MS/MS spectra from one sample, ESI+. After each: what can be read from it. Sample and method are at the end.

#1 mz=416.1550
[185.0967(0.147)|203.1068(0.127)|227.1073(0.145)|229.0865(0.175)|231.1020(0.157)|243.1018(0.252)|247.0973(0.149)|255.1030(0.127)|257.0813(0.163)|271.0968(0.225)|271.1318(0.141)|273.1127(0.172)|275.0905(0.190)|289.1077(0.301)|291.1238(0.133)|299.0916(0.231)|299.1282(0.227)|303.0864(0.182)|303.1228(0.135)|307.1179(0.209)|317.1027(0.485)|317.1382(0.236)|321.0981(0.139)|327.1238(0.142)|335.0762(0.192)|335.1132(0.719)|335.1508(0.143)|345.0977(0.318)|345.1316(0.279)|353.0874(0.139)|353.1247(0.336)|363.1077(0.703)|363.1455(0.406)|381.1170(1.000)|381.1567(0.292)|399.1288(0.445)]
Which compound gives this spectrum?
Ion C18H26NO10+, likely [M+NH4]+ of C18H22O10; structure open. It comes off at 3.3 min.
Annotated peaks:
185.0967 = C13H13O+
203.1068 = C13H15O2+
227.1073 = C15H15O2+
231.1020 = C14H15O3+
243.1018 = C15H15O3+
247.0973 = C14H15O4+
257.0813 = C15H13O4+
271.0968 = C16H15O4+
273.1127 = C16H17O4+
289.1077 = C16H17O5+
291.1238 = C16H19O5+
299.0916 = C17H15O5+
303.0864 = C16H15O6+
303.1228 = C17H19O5+
307.1179 = C16H19O6+
317.1027 = C17H17O6+ loss of CH9NO4
321.0981 = C16H17O7+ loss of C2H9NO3
335.0762 = C16H15O8+ loss of C2H11NO2
335.1132 = C17H19O7+ loss of CH7NO3
345.0977 = C18H17O7+ loss of H9NO3
353.0874 = C16H17O9+ loss of C2H9NO
353.1247 = C17H21O8+ loss of CH5NO2
363.1077 = C18H19O8+ loss of 2 H2O + NH3
399.1288 = C18H23O10+ loss of NH3

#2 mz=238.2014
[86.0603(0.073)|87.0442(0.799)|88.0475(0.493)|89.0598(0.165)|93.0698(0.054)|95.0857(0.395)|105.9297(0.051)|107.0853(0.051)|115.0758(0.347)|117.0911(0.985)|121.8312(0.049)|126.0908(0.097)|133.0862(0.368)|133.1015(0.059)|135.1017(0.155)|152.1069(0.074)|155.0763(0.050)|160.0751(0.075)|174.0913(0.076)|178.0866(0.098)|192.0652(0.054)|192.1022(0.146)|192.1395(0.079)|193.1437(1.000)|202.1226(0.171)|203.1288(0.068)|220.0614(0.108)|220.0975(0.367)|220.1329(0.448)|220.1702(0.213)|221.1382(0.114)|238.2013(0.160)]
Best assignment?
Ion C11H28NO4+, likely [M+NH4]+ of C11H24O4; structure open. A better scan would help confirm this. It comes off at 3.3 min.
Annotated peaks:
87.0442 = C4H7O2+
89.0598 = C4H9O2+
93.0698 = C7H9+
95.0857 = C7H11+
107.0853 = C8H11+
115.0758 = C6H11O2+
117.0911 = C6H13O2+
135.1017 = C6H15O3+
193.1437 = C9H21O4+ loss of C2H7N
238.2013 = C11H28NO4+ precursor

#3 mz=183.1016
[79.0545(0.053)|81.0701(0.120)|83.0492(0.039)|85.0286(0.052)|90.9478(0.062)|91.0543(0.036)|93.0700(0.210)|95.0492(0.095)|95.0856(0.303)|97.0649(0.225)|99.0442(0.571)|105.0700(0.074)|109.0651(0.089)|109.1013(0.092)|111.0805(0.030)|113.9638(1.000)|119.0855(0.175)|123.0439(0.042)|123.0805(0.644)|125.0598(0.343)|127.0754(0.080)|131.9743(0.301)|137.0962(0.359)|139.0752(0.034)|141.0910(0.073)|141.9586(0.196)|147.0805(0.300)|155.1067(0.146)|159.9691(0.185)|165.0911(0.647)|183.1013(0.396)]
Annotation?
Ion C10H15O3+, likely [M+H]+ of C10H14O3; structure open. It comes off at 3.5 min.
Annotated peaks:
79.0545 = C6H7+
81.0701 = C6H9+
85.0286 = C4H5O2+ loss of C6H10O
93.0700 = C7H9+ loss of C3H6O3
95.0492 = C6H7O+ loss of C4H8O2
95.0856 = C7H11+ loss of C3H4O3
97.0649 = C6H9O+ loss of C4H6O2
99.0442 = C5H7O2+ loss of C5H8O
105.0700 = C8H9+ loss of C2H6O3
109.0651 = C7H9O+ loss of C3H6O2
109.1013 = C8H13+ loss of C2H2O3
119.0855 = C9H11+ loss of CH2O2 + H2O
123.0439 = C7H7O2+ loss of C3H8O
123.0805 = C8H11O+ loss of C2H4O2
125.0598 = C7H9O2+ loss of C3H6O
127.0754 = C7H11O2+ loss of C3H4O
137.0962 = C9H13O+ loss of CH2O2
141.0910 = C8H13O2+ loss of C2H2O
147.0805 = C10H11O+ loss of 2 H2O
155.1067 = C9H15O2+ loss of CO
165.0911 = C10H13O2+ loss of H2O
183.1013 = C10H15O3+ precursor

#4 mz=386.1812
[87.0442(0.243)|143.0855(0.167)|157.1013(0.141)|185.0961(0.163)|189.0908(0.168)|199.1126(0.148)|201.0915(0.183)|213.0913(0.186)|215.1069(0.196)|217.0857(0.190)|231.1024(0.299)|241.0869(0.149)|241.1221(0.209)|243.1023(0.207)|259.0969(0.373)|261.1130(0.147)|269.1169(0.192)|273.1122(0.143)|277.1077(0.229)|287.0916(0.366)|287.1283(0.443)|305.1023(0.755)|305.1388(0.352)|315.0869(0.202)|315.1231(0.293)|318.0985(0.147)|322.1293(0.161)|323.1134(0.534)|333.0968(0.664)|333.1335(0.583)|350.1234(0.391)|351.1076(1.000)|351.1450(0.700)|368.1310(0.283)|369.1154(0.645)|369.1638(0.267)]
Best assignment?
Ion C18H28NO8+, likely [M+NH4]+ of C18H24O8; structure open. It comes off at 3.5 min.
Annotated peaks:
87.0442 = C4H7O2+
143.0855 = C11H11+
157.1013 = C12H13+
185.0961 = C13H13O+
189.0908 = C12H13O2+
199.1126 = C14H15O+
201.0915 = C13H13O2+
241.0869 = C15H13O3+
241.1221 = C16H17O2+
243.1023 = C15H15O3+
259.0969 = C15H15O4+
261.1130 = C15H17O4+
269.1169 = C17H17O3+
273.1122 = C16H17O4+
277.1077 = C15H17O5+
287.0916 = C16H15O5+ loss of C2H13NO3
287.1283 = C17H19O4+ loss of CH9NO4
305.1023 = C16H17O6+ loss of C2H11NO2
305.1388 = C17H21O5+ loss of CH7NO3
315.1231 = C18H19O5+ loss of H9NO3
322.1293 = C16H20NO6+ loss of C2H8O2
323.1134 = C16H19O7+ loss of C2H9NO
333.1335 = C18H21O6+ loss of 2 H2O + NH3
351.1450 = C18H23O7+ loss of H2O + NH3

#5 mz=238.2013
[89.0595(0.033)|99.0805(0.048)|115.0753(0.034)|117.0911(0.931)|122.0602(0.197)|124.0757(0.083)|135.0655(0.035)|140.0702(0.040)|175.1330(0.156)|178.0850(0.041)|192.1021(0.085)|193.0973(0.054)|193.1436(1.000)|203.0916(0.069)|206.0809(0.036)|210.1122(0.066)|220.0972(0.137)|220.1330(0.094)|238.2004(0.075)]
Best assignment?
Ion C11H28NO4+, likely [M+NH4]+ of C11H24O4; structure open. It comes off at 3.5 min.
Annotated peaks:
99.0805 = C6H11O+
117.0911 = C6H13O2+
175.1330 = C9H19O3+ loss of C2H9NO
193.1436 = C9H21O4+ loss of C2H7N
238.2004 = C11H28NO4+ precursor

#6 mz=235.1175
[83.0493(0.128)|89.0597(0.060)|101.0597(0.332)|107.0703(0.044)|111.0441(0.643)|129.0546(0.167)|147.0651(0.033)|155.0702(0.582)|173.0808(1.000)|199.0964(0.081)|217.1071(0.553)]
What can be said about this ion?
Tentatively 6-[2-(2-hydroxyethoxy)ethoxy]-6-oxohexanoic acid, O=C(O)CCCCC(=O)OCCOCCO (C10H18O6, [M+H]+). Class: Hydroxy acids and derivatives. It comes off at 3.6 min.
Possible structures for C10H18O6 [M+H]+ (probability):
53% 6-[2-(2-hydroxyethoxy)ethoxy]-6-oxohexanoic acid, O=C(O)CCCCC(=O)OCCOCCO
18% bis(2-hydroxyethyl) hexanedioate, O=C(CCCCC(=O)OCCO)OCCO
29% something else
Annotated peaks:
83.0493 = C5H7O+
89.0597 = C4H9O2+
101.0597 = C5H9O2+
107.0703 = C4H11O3+
111.0441 = C6H7O2+
129.0546 = C6H9O3+
155.0702 = C8H11O3+ loss of C2H8O3
173.0808 = C8H13O4+ loss of C2H6O2
199.0964 = C10H15O4+ loss of 2 H2O
217.1071 = C10H17O5+ loss of H2O

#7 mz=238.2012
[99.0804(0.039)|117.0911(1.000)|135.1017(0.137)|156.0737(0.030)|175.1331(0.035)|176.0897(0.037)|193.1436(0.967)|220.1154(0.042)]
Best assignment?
Ion formula probably C11H28NO4+. Class: Organooxygen compounds. It comes off at 3.6 min.
Possible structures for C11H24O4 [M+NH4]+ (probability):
13% 1-[1-(1-ethoxypropan-2-yloxy)propan-2-yloxy]propan-2-ol, CCOCC(C)OCC(C)OCC(C)O
5% 3-[3-(3-ethoxypropoxy)propoxy]propan-1-ol, CCOCCCOCCCOCCCO
82% something else
Annotated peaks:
117.0911 = C6H13O2+
135.1017 = C6H15O3+
193.1436 = C9H21O4+ loss of C2H7N

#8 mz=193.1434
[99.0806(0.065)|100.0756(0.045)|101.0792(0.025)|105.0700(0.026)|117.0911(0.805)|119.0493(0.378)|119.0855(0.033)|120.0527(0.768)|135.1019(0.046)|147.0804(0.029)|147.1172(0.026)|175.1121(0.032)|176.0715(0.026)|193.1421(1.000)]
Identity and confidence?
Low-mass fragments fit 135.1019 C6H15O3+, 117.0911 C6H13O2+. Formula: undetermined. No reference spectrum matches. It comes off at 3.7 min.

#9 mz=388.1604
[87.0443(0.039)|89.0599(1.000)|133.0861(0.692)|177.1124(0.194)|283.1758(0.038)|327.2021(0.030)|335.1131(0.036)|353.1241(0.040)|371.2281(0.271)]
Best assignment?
Ion C17H26NO9+, likely [M+NH4]+ of C17H22O9; structure open. It comes off at 3.7 min.
Annotated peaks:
89.0599 = C4H9O2+
133.0861 = C6H13O3+
177.1124 = C8H17O4+
353.1241 = C17H21O8+ loss of H2O + NH3

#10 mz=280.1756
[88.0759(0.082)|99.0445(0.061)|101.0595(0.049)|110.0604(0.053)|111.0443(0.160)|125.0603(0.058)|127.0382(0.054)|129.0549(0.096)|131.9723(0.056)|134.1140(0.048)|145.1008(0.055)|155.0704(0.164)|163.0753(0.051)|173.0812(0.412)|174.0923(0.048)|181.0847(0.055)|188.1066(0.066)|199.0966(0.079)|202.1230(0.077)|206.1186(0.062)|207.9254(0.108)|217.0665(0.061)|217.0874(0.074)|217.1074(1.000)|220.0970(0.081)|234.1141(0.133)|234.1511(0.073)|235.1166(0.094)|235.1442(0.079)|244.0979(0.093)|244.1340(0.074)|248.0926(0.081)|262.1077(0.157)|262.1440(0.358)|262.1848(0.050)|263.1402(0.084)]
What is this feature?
Ion C12H26NO6+, likely [M+NH4]+ of C12H22O6; structure open. It comes off at 3.7 min.

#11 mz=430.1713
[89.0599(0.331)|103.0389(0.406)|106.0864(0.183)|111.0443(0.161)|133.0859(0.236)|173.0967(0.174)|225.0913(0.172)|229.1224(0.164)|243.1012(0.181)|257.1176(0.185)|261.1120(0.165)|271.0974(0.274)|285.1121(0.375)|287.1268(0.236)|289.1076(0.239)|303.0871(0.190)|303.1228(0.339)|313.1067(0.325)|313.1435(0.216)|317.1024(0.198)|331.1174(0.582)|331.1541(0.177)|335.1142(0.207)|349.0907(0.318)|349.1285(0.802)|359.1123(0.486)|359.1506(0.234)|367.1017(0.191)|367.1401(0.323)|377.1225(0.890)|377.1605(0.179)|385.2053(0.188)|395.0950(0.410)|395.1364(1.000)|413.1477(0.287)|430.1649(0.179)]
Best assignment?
Ion C19H28NO10+, likely [M+NH4]+ of C19H24O10; structure open. It comes off at 3.7 min.
Annotated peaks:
89.0599 = C4H9O2+
103.0389 = C4H7O3+
111.0443 = C6H7O2+
133.0859 = C6H13O3+
173.0967 = C12H13O+
225.0913 = C15H13O2+
229.1224 = C15H17O2+
257.1176 = C16H17O3+
261.1120 = C15H17O4+
271.0974 = C16H15O4+
285.1121 = C17H17O4+
289.1076 = C16H17O5+
303.0871 = C16H15O6+
303.1228 = C17H19O5+
313.1067 = C18H17O5+
317.1024 = C17H17O6+
331.1174 = C18H19O6+ loss of CH9NO4
349.1285 = C18H21O7+ loss of CH7NO3
359.1123 = C19H19O7+ loss of H9NO3
367.1017 = C17H19O9+ loss of C2H9NO
367.1401 = C18H23O8+ loss of CH5NO2
377.1225 = C19H21O8+ loss of 2 H2O + NH3

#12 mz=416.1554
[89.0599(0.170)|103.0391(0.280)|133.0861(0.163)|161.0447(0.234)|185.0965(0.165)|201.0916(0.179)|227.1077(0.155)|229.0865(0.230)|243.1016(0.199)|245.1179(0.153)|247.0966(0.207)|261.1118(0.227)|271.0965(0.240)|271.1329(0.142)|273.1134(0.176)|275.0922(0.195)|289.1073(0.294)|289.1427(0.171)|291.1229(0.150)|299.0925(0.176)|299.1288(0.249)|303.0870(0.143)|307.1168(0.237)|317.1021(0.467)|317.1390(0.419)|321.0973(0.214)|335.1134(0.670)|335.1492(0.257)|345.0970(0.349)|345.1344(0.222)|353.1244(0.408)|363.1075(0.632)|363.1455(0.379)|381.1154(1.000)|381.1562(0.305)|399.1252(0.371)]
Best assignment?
Ion C18H26NO10+, likely [M+NH4]+ of C18H22O10; structure open. It comes off at 3.7 min.
Annotated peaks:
89.0599 = C4H9O2+
103.0391 = C4H7O3+
133.0861 = C6H13O3+
161.0447 = C6H9O5+
185.0965 = C13H13O+
201.0916 = C13H13O2+
227.1077 = C15H15O2+
243.1016 = C15H15O3+
245.1179 = C15H17O3+
247.0966 = C14H15O4+
261.1118 = C15H17O4+
271.0965 = C16H15O4+
271.1329 = C17H19O3+
273.1134 = C16H17O4+
275.0922 = C15H15O5+
289.1073 = C16H17O5+
289.1427 = C17H21O4+
291.1229 = C16H19O5+
299.0925 = C17H15O5+
303.0870 = C16H15O6+
317.1021 = C17H17O6+ loss of CH9NO4
321.0973 = C16H17O7+ loss of C2H9NO3
335.1134 = C17H19O7+ loss of CH7NO3
345.0970 = C18H17O7+ loss of H9NO3
353.1244 = C17H21O8+ loss of CH5NO2
363.1075 = C18H19O8+ loss of 2 H2O + NH3

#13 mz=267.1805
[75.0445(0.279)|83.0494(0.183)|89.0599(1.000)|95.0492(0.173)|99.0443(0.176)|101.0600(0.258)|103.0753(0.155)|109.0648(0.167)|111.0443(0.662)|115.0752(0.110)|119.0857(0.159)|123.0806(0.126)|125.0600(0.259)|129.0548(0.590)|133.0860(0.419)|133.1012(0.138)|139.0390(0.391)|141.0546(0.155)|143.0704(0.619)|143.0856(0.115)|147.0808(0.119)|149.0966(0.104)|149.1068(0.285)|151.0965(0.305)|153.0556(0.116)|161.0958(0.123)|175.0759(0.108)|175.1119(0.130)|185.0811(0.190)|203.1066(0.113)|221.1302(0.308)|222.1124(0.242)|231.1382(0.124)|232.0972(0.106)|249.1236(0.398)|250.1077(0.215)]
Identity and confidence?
Low-mass fragments fit 151.0965 C6H15O4+, 133.0860 C6H13O3+, 103.0753 C5H11O2+, 89.0599 C4H9O2+, 75.0445 C3H7O2+. Tentative formulas, best first: C12H27O6+, score 0.50. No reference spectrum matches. It comes off at 3.8 min.

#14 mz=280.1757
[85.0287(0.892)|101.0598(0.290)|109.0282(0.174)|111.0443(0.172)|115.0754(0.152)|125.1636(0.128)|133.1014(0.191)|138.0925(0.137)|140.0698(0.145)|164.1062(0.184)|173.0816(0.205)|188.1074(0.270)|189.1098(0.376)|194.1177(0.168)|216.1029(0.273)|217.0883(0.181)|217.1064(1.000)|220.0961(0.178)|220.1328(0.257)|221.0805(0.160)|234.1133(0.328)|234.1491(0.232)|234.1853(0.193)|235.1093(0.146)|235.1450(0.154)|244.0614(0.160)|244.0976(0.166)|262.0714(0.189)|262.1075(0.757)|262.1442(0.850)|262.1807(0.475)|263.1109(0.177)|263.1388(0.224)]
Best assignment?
The ion is C12H26NO6+. A better scan would help confirm this. It comes off at 3.8 min.

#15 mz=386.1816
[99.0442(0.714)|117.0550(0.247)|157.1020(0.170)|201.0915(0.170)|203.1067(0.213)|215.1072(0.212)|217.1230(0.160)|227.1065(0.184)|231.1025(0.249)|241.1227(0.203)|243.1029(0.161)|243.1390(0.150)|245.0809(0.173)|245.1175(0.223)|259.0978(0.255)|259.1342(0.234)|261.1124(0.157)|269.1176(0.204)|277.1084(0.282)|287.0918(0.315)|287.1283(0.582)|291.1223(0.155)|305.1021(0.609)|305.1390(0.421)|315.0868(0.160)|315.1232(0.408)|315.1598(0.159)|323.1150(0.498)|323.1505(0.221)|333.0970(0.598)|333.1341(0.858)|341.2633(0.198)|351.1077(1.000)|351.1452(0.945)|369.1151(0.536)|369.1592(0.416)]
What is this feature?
Ion C18H28NO8+, likely [M+NH4]+ of C18H24O8; structure open. It comes off at 3.9 min.
Annotated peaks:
99.0442 = C5H7O2+
117.0550 = C5H9O3+
157.1020 = C12H13+
201.0915 = C13H13O2+
203.1067 = C13H15O2+
217.1230 = C14H17O2+
227.1065 = C15H15O2+
241.1227 = C16H17O2+
243.1390 = C16H19O2+
245.1175 = C15H17O3+
259.0978 = C15H15O4+
261.1124 = C15H17O4+
269.1176 = C17H17O3+
287.0918 = C16H15O5+ loss of C2H13NO3
287.1283 = C17H19O4+ loss of CH9NO4
291.1223 = C16H19O5+ loss of C2H9NO3
305.1021 = C16H17O6+ loss of C2H11NO2
305.1390 = C17H21O5+ loss of CH7NO3
315.1232 = C18H19O5+ loss of H9NO3
323.1505 = C17H23O6+ loss of CH5NO2
333.1341 = C18H21O6+ loss of 2 H2O + NH3
351.1452 = C18H23O7+ loss of H2O + NH3

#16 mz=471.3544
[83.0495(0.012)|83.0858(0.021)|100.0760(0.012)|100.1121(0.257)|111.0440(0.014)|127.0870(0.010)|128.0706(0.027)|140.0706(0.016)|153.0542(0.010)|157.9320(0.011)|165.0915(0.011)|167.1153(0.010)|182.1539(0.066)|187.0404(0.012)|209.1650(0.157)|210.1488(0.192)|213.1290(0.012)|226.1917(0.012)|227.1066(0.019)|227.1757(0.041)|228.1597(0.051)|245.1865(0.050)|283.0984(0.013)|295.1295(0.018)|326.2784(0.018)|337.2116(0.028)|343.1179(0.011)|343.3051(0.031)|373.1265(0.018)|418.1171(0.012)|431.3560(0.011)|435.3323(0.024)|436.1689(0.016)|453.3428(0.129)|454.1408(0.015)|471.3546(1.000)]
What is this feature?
[M+H]+ of C24H46N4O5; a weak lead is NCCCCCCNC(=O)CCCCC(=O)NCCCCCCNC(=O)CCCCC(=O)O or something close to it. It comes off at 4.0 min.
Possible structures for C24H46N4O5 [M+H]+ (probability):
40% NCCCCCCNC(=O)CCCCC(=O)NCCCCCCNC(=O)CCCCC(=O)O
60% something else
Annotated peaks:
83.0495 = C5H7O+
83.0858 = C6H11+
100.0760 = C5H10NO+
100.1121 = C6H14N+
111.0440 = C6H7O2+
128.0706 = C6H10NO2+
140.0706 = C7H10NO2+
165.0915 = C10H13O2+
182.1539 = C11H20NO+
209.1650 = C12H21N2O+
210.1488 = C12H20NO2+
226.1917 = C12H24N3O+
227.1066 = C15H15O2+
227.1757 = C12H23N2O2+
228.1597 = C12H22NO3+
245.1865 = C12H25N2O3+
435.3323 = C24H43N4O3+ loss of 2 H2O
453.3428 = C24H45N4O4+ loss of H2O
471.3546 = C24H47N4O5+ precursor

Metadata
Source given for the study: environmental samples
Mass spectrometer: Q Exactive
Study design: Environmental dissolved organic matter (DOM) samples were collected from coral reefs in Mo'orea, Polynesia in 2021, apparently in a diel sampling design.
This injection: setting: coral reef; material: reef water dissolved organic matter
Study: Moorea2021 Diel PearlJam Recharge
